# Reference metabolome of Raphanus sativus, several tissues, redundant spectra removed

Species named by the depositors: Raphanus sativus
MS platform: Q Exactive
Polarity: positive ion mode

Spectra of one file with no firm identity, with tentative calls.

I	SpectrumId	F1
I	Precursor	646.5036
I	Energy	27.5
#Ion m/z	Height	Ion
53.0393	10	C4H5+
55.0550	24	C4H7+
57.0343	23	C3H5O+
57.0707	10	C4H9+
67.0552	71	C5H7+
69.0705	24	C5H9+
70.0677	32
79.0549	72	C6H7+
81.0706	81	C6H9+
83.0499	10	C5H7O+
83.0858	9	C6H11+
91.0549	55	C7H7+
93.0704	100	C7H9+
95.0500	10	C6H7O+
95.0861	73	C7H11+
105.0703	36	C8H9+
107.0859	41	C8H11+
109.1014	34	C8H13+
117.0703	16	C9H9+
119.0857	34	C9H11+
121.1015	37	C9H13+
131.0858	24	C10H11+
133.1015	21	C10H13+
135.1171	26	C10H15+
145.1016	19	C11H13+
147.1168	16	C11H15+
149.1331	10	C11H17+
159.1167	10	C12H15+
161.1324	14	C12H17+
187.1482	12	C14H19+
259.2050	16
277.2154	12
333.2416	15
335.2578	99
351.2520	30
611.4681	22	C39H63O5+ (H2O + NH3 lost)
END
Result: Tentative composition C39H68NO6+.

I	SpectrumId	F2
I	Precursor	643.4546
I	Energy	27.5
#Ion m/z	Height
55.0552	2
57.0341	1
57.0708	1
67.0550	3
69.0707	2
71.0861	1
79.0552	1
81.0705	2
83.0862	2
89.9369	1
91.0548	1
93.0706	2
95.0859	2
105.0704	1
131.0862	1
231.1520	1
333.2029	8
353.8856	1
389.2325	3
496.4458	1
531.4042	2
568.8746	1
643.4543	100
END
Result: By mass alone: 131.0862 C10H11+, 105.0704 C8H9+, 95.0859 C7H11+, 91.0548 C7H7+, 83.0862 C6H11+, 81.0705 C6H9+, 71.0861 C5H11+, 57.0341 C3H5O+. Possible markers: 91.0548 (benzyl or tropylium). Formula: undetermined. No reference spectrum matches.

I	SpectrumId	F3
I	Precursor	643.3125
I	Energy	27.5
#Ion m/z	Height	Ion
67.0552	2
377.1748	5	C24H25O4+
379.1926	2
391.1913	6	C25H27O4+
392.2014	2
393.2087	3
405.2072	3
406.2173	3
407.2259	6
409.2025	7
421.2396	5
423.2185	5
451.2133	2
465.2283	10
479.2451	4
493.2600	2
495.2788	4
511.2708	11
525.2844	2
537.2505	3
539.2704	2
567.2969	25	C34H39N4O4+ (C2H4O3 lost)
568.3006	2
569.2739	5
583.2913	7	C34H39N4O5+ (C2H4O2 lost)
584.2986	4
599.3226	100	C35H43N4O5+ (CO2 lost)
600.3234	4
643.3130	8	C36H43N4O7+ precursor
END
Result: Tentative composition C36H43N4O7+.

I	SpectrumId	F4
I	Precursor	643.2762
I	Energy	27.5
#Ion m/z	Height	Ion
55.0550	8	C4H7+
67.0551	18	C5H7+
79.0549	15	C6H7+
81.0706	15	C6H9+
91.0548	15	C7H7+
93.0703	13	C7H9+
95.0862	16	C7H11+
105.0701	10	C8H9+
109.1017	7	C8H13+
133.1014	7	C10H13+
273.1850	7	C18H25O2+
291.1948	9
337.1514	6	C15H21N4O5+
409.2010	9	C25H29O5+
423.2164	12
461.2316	7
479.2464	7	C30H31N4O2+
481.2224	10	C28H33O7+
494.2328	8	C32H32NO4+
496.2434	10
497.2504	12
511.2681	13
512.2830	7
523.2374	6
524.2374	10
539.2667	42
545.3844	7
557.2759	7	C32H37N4O5+ (C3H2O3 lost)
567.2614	31	C33H35N4O5+ (C2H4O3 lost)
581.2758	7	C34H37N4O5+ (CH2O3 lost)
583.2562	23	C33H35N4O6+ (C2H4O2 lost)
599.2870	100	C34H39N4O6+ (CO2 lost)
601.2610	9
611.2496	39
625.2598	7
643.2678	12
END
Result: Ion C35H39N4O8+, likely [M+H]+ of C35H38N4O8; structure open.

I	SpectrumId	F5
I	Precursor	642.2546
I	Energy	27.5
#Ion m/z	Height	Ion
70.0659	100	C4H8N+
109.0288	4
112.0761	87	C6H10NO+
137.0597	8	C8H9O2+
140.0706	50	C7H10NO2+
158.0814	8	C7H12NO3+
251.1067	3
266.1024	3
284.1130	5	C13H18NO6+
311.1283	4
END
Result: Tentative composition C33H40NO12+.

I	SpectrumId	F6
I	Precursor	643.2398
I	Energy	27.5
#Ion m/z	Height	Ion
397.1293	2
410.1380	3
411.1459	6
412.1528	4
413.1611	2
424.1647	2
425.1628	12	C25H21N4O3+
426.1696	8
427.1776	2
428.1843	2
438.1235	3
439.1360	16
440.1925	5
441.1932	38	C26H25N4O3+
442.1971	3
452.1414	3
453.1532	17	C23H23N3O7+•
454.1606	5
467.1721	25
468.1796	15
469.1876	14
481.1476	14
482.1549	4
495.1600	3
496.1718	14	C25H26N3O8+
497.1774	2
509.1851	2
514.2255	2
527.2352	3
555.2242	34	C31H31N4O6+ (C3H4O3 lost)
556.2271	2
583.2192	100	C32H31N4O7+ (C2H4O2 lost)
584.2212	7
615.2460	13	C33H35N4O8+ (CO lost)
643.2393	61	C34H35N4O9+ precursor
END
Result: Ion C34H35N4O9+, likely [M+H]+ of C34H34N4O9; structure open.

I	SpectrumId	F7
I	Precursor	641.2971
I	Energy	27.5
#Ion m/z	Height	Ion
392.1992	3
403.1932	2
406.2163	3
407.2224	5	C26H31O4+
417.2082	5
418.2159	2
419.2223	3
421.2382	5	C27H33O4+
422.2450	6	C25H32N3O3+
429.2097	3
431.2299	4	C22H31N4O5+
433.2431	5
434.2445	6	C26H32N3O3+
444.1943	4
445.2402	3
459.2182	2
462.2062	4
463.2119	4
473.2325	4	C30H33O5+
474.2412	3
475.2134	4
477.2293	12
487.2486	6	C31H35O5+
491.2486	3
535.2369	3
545.2547	6
547.2712	14
549.2516	10	C33H33N4O4+ (C3H8O3 lost)
550.2579	17	C33H34N4O4+•
563.2680	5
579.2983	7	C35H39N4O4+ (CH2O3 lost)
591.2608	15	C35H35N4O5+ (CH6O2 lost)
605.2752	17
609.2735	9	C35H37N4O6+ (CH4O lost)
623.2867	100	C36H39N4O6+ (H2O lost)
624.2894	5
END
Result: Ion C36H41N4O7+, likely [M+H]+ of C36H40N4O7; structure open. Class: Tetrapyrroles and derivatives.

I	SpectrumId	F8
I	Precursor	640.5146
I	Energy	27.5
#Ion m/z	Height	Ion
55.0551	20	C4H7+
57.0343	14	C3H5O+
57.0708	51	C4H9+
67.0550	65	C5H7+
69.0708	33	C5H9+
71.0864	44	C5H11+
79.0549	46	C6H7+
81.0706	66	C6H9+
83.0864	25	C6H11+
85.1018	29	C6H13+
91.0547	41	C7H7+
93.0704	41	C7H9+
95.0497	12	C6H7O+
95.0860	47	C7H11+
97.0652	10	C6H9O+
105.0704	33	C8H9+
107.0860	25	C8H11+
109.1014	21	C8H13+
117.0704	20	C9H9+
119.0858	18	C9H11+
121.1013	18	C9H13+
131.0858	17	C10H11+
133.1012	19	C10H13+
145.1012	11	C11H13+
147.1170	12	C11H15+
149.0962	11	C10H13O+
149.1326	14	C11H17+
159.1169	15	C12H15+
255.1594	13	C14H23O4+
269.1749	18	C15H25O4+
275.2011	33	C18H27O2+
313.2735	95
349.2377	22	C21H33O4+
493.3876	23
507.4048	100	C31H55O5+
587.4674	13	C37H63O5+ (2 H2O + NH3 lost)
END
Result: Ion C37H70NO7+, likely [M+NH4]+ of C37H66O7; structure open.

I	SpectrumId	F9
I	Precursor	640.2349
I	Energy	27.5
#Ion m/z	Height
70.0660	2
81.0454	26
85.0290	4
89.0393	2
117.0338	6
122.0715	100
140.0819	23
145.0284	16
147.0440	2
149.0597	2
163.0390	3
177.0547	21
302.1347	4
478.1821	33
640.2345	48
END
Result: Mass differences fit C6H10O5 to 478.1821. By mass alone: 140.0819 C6H10N3O+, 122.0715 C6H8N3+. Ranked ion formulas (unconfirmed): C28H38N3O14+ (score 0.20, explains 81%). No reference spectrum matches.

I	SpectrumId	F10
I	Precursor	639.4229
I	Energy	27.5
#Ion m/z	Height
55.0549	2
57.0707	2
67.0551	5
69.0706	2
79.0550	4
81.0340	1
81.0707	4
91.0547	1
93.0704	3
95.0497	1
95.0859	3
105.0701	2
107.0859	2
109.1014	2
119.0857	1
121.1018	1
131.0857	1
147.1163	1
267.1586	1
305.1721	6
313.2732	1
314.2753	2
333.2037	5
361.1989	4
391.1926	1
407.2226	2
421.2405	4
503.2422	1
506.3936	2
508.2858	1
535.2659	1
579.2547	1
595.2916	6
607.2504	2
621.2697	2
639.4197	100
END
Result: By mass alone: 131.0857 C10H11+, 121.1018 C9H13+, 119.0857 C9H11+, 109.1014 C8H13+, 107.0859 C8H11+, 105.0701 C8H9+, 95.0859 C7H11+, 95.0497 C6H7O+, 93.0704 C7H9+, 91.0547 C7H7+, 81.0340 C5H5O+. Possible markers: 91.0547 (benzyl or tropylium). Formula: undetermined. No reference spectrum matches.

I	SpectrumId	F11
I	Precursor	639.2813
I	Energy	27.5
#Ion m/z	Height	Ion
67.0550	1	C5H7+
81.0707	1	C6H9+
105.0704	1	C8H9+
379.1922	1
391.1930	1	C26H23N4+
393.2102	1
405.1711	2
407.2282	3
418.1783	2
419.1854	4	C26H27O5+
420.1928	1	C24H26N3O4+
421.2035	4	C27H25N4O+
433.2018	10	C27H29O5+
434.2114	5
435.2209	6	C30H29NO2+•
447.2171	2	C28H31O5+
449.1953	6	C25H27N3O5+•
463.2195	3	C22H31N4O7+
464.2231	2	C31H30NO3+
465.2304	2	C29H29N4O2+
479.2085	2
491.2045	1
492.2156	5
493.2206	4	C27H31N3O6+•
505.2265	3	C33H31NO4+•
507.2421	2
521.2567	7	C32H33N4O3+
551.2634	2
565.2471	1
579.2612	19	C34H35N4O5+ (C2H4O2 lost)
580.2648	2
581.2749	2
597.2733	2	C34H37N4O6+ (C2H2O lost)
607.2570	2	C35H35N4O6+ (CH4O lost)
621.2718	2	C36H37N4O6+ (H2O lost)
639.2822	100	C36H39N4O7+ precursor
END
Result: Tentative composition C36H39N4O7+.
Structure candidates for C36H38N4O7 [M+H]+, most likely first: CCC1=C(C)C2=NC1=CC1=NC3=C(C4=NC(=CC5=NC(=C2)C(C)=C5C)C(C)C4CCC(=O)OC)C(OC)(C(=O)OC)OC(=O)C3=C1C (in silico) 6%; C=CC1=C(C)C2=CC3=NC(=C(C)C3=CO)C=C3NC(=C(CC(=O)OC)C4=NC(=CC1=N2)C(C)=C4C(=O)OC)C(CCC(=O)OC)C3C 4%; none of these 90%

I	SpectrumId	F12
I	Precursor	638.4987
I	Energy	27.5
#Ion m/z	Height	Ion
55.0188	5	C3H3O+
55.0552	50	C4H7+
57.0344	7	C3H5O+
57.0706	10	C4H9+
67.0551	27	C5H7+
69.0707	31	C5H9+
71.0862	9	C5H11+
79.0550	26	C6H7+
81.0706	23	C6H9+
83.0496	5	C5H7O+
83.0862	37	C6H11+
91.0550	15	C7H7+
93.0705	12	C7H9+
95.0860	9	C7H11+
97.1017	50	C7H13+
105.0703	13	C8H9+
107.0860	38	C8H11+
109.1015	8	C8H13+
117.0699	6	C9H9+
119.0859	9	C9H11+
125.0963	31	C8H13O+
131.0855	7	C10H11+
133.1015	9	C10H13+
135.0801	4
145.1011	10	C11H13+
147.1169	4
159.1166	4	C12H15+
189.1122	17	C9H17O4+
227.1279	100	C12H19O4+
257.1894	5
275.2007	19	C18H27O2+
311.2578	49
331.2275	4
349.2374	17	C21H33O4+
481.3525	31	C28H49O6+
585.4515	50	C37H61O5+ (2 H2O + NH3 lost)
END
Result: Tentative composition C37H68NO7+.

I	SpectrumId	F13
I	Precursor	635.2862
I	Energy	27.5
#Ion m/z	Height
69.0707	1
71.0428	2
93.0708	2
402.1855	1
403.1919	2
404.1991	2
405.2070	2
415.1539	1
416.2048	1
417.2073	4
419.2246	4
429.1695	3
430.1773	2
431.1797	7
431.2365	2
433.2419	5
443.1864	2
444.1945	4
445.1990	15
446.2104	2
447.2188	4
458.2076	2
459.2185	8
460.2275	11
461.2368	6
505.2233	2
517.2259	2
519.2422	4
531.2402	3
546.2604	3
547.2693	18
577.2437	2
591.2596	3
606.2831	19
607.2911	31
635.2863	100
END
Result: Ion C37H39N4O6+, likely [M+H]+ of C37H38N4O6; structure open.

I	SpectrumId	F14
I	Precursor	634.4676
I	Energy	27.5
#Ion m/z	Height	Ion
55.0551	56	C4H7+
57.0344	9	C3H5O+
67.0551	81	C5H7+
69.0707	18	C5H9+
79.0549	100	C6H7+
81.0706	59	C6H9+
83.0863	31	C6H11+
91.0548	47	C7H7+
93.0705	75	C7H9+
95.0861	36	C7H11+
97.1018	61	C7H13+
105.0703	37	C8H9+
107.0860	65	C8H11+
109.1017	26	C8H13+
117.0699	15	C9H9+
119.0860	24	C9H11+
121.1015	43	C9H13+
125.0963	49	C8H13O+
131.0858	17	C10H11+
133.1012	21	C10H13+
135.1170	23	C10H15+
145.1013	20	C11H13+
147.1170	17	C11H15+
149.0961	9	C10H13O+
149.1322	10	C11H17+
159.1168	16	C12H15+
173.1327	10	C13H17+
189.1124	31	C9H17O4+
215.1796	22	C16H23+
227.1278	84	C12H19O4+
233.1899	18	C16H25O+
275.2005	38	C18H27O2+
307.2270	85	C19H31O3+
349.2372	35	C21H33O4+
477.3211	41	C28H45O6+
581.4196	46
END
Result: Tentative composition C37H64NO7+.

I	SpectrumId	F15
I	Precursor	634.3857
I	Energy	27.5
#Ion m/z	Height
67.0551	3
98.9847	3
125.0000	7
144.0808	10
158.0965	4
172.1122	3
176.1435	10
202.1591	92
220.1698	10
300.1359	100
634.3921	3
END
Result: By mass alone: 144.0808 C10H10N+. Ranked ion formulas (unconfirmed): C35H57NO7P+ (score 0.30, explains 89%). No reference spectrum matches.

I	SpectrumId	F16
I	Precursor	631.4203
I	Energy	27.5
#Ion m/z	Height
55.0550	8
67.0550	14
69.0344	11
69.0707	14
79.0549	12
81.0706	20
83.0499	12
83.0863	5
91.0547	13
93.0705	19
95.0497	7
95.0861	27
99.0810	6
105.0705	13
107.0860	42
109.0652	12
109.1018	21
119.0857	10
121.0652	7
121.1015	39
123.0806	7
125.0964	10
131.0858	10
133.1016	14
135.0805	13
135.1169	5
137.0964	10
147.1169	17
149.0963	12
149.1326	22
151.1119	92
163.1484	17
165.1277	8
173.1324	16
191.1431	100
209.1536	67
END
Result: Ranked ion formulas (unconfirmed): C37H59O8+ (score 0.76, explains 85%). Top candidate: [M+H]+ of C37H58O8. Under C37H59O8+: assigned ions: 209.1536 C13H21O2+, 191.1431 C13H19O+, 173.1324 C13H17+, 165.1277 C11H17O+, 163.1484 C12H19+, 151.1119 C10H15O+, 149.1326 C11H17+, 149.0963 C10H13O+, 147.1169 C11H15+, 137.0964 C9H13O+, 135.1169 C10H15+, 135.0805 C9H11O+, 133.1016 C10H13+, 131.0858 C10H11+, 125.0964 C8H13O+, 123.0806 C8H11O+, 121.1015 C9H13+, 121.0652 C8H9O+, 119.0857 C9H11+, 109.1018 C8H13+, 109.0652 C7H9O+, 107.0860 C8H11+, 105.0705 C8H9+, 99.0810 C6H11O+, 95.0861 C7H11+, 95.0497 C6H7O+, 93.0705 C7H9+, 91.0547 C7H7+, 83.0863 C6H11+, 83.0499 C5H7O+, 81.0706 C6H9+, 79.0549 C6H7+, 69.0707 C5H9+, 69.0344 C4H5O+, 67.0550 C5H7+, 55.0550 C4H7+. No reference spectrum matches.
